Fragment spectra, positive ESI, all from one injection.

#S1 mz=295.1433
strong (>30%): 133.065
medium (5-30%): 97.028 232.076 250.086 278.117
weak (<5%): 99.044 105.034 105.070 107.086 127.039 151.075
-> Ion C18H19N2O2+, likely [M+H]+ of C18H18N2O2; structure open. Confidence 0.73. Retention time: 4.4 min.
Fragment ions: 97.028 C5H5O2+; 133.065 C9H9O+; 232.076 C16H10NO+ loss of C2H9NO; 250.086 C16H12NO2+ loss of C2H7N; 278.117 C18H16NO2+ loss of NH3

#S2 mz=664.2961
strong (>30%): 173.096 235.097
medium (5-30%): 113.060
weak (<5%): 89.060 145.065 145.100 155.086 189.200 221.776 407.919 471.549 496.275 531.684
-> Ranked ion formulas (unconfirmed): C33H46NO13+ 0.57. Top candidate: [M+NH4]+ of C33H42O13. Assuming C33H46NO13+: main product ions: 235.097 C13H15O4+, 173.096 C12H13O+, 145.065 C10H9O+, 113.060 C6H9O2+, 89.060 C4H9O2+. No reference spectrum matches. Retention time: 4.9 min.

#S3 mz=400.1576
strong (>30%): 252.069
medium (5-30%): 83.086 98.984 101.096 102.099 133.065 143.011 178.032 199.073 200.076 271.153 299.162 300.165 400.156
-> Small ions: 101.096 C6H13O+, 83.086 C6H11+. Ranked ion formulas (unconfirmed): C16H27NNaO9+ 0.20. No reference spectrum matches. Retention time: 5.3 min.

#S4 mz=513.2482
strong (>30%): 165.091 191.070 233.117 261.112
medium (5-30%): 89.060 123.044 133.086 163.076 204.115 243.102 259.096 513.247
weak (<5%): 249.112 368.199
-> Tentative composition C29H37O8+. Confidence 0.59. Retention time: 5.7 min.
Fragment ions: 123.044 C7H7O2+; 163.076 C10H11O2+; 165.091 C10H13O2+; 191.070 C11H11O3+; 233.117 C14H17O3+; 243.102 C15H15O3+; 249.112 C14H17O4+; 259.096 C15H15O4+; 261.112 C15H17O4+; 513.247 C29H37O8+ (precursor)

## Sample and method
Source: Homo sapiens
Acquired on: Q Exactive
Sample metadata: extract: methanol-water (1:1); method: C18 reverse phase, ESI positive, Q Exactive; material: tooth powder; clinical group: no disease reported
Data set: phase2 1000 teeth
